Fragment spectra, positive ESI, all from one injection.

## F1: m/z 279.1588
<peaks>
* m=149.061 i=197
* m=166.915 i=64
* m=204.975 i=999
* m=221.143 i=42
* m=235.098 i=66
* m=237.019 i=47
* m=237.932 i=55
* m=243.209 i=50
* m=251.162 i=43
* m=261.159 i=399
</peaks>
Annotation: Ion formula probably C16H23O4+. A better scan would help confirm this. Some main peaks are unassigned, so the spectrum may be mixed. Elutes at 0.5 min.

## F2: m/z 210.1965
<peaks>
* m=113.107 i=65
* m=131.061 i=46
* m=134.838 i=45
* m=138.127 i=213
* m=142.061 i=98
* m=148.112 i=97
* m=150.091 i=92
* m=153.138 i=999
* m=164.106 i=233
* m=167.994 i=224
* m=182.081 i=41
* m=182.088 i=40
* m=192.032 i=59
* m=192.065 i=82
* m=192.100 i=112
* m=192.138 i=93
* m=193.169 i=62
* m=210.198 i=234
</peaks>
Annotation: Ion formula probably C12H24N3+. The call may need more than this one scan. Elutes at 0.5 min.
Fragment ions: 113.107 C6H13N2+ | 138.127 C9H16N+ | 153.138 C9H17N2+ | 210.198 C12H24N3+ precursor

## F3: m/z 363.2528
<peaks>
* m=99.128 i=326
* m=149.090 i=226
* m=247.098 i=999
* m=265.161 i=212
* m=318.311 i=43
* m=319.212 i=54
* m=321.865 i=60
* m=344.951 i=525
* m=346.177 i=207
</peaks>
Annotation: Ion formula probably C22H35O4+. A better scan would help confirm this. Some main peaks are unassigned, so the spectrum may be mixed. Elutes at 0.5 min.

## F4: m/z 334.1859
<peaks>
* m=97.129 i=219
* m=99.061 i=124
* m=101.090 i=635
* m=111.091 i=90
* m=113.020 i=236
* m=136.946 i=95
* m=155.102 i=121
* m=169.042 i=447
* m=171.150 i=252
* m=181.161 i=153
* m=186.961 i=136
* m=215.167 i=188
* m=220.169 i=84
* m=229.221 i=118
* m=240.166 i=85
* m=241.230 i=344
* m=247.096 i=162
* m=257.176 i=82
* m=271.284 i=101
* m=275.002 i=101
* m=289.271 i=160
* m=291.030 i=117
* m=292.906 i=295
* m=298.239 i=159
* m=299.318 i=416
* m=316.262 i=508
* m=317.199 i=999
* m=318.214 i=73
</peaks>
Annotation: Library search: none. No formula scored well. By mass alone: 171.150 C9H19N2O+, 111.091 C6H11N2+. Elutes at 0.6 min.

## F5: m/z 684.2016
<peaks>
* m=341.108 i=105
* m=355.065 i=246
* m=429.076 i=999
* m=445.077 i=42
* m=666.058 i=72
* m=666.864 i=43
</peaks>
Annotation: Likely siloxane background ion. A better scan would help confirm this. Elutes at 0.6 min.

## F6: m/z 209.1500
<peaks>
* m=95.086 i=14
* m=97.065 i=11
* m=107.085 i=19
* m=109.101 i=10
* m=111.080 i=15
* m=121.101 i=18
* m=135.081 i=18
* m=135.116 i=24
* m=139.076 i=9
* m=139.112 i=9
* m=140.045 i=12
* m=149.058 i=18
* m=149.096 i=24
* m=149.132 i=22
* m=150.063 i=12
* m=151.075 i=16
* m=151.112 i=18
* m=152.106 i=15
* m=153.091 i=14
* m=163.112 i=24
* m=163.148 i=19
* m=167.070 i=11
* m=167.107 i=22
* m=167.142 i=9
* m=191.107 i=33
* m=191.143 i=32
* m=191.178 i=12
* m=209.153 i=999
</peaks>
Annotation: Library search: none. No formula scored well. By mass alone: 135.116 C10H15+. Elutes at 0.7 min.

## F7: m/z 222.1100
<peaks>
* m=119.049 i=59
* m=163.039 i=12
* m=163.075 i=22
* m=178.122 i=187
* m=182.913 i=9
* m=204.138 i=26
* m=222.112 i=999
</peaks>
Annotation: C12H16NO3+; most likely C12H15NO3 as [M+H]+. No structure assigned. Elutes at 0.8 min.
Fragment ions: 119.049 C8H7O+ | 163.039 C9H7O3+ | 163.075 C10H11O2+ | 178.122 C11H16NO+ | 222.112 C12H16NO3+ precursor

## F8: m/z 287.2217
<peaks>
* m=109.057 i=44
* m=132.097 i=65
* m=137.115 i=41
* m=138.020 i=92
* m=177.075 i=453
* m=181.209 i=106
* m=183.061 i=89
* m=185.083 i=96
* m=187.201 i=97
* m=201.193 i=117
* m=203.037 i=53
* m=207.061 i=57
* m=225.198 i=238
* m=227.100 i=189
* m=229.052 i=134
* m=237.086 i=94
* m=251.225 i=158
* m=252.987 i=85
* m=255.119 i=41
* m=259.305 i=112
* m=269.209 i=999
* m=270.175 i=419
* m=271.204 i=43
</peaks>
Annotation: Ion formula probably C16H31O4+. Some main peaks are unassigned, so the spectrum may be mixed. Elutes at 0.9 min.

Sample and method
Sample origin: Homo sapiens
MS platform: LTQ Orbitrap Velos
Preparation in this study: MPLEx chloroform/methanol extraction; lipid (organic) phase analysed by LC-MS/MS on LTQ Orbitrap Velos, positive mode, HSS T3 column.
Time: 0 h
Extract: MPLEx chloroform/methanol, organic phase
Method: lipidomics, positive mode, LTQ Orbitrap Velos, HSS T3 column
Material: primary human airway epithelial cells
Treatment: icMERS-CoV infection
Study: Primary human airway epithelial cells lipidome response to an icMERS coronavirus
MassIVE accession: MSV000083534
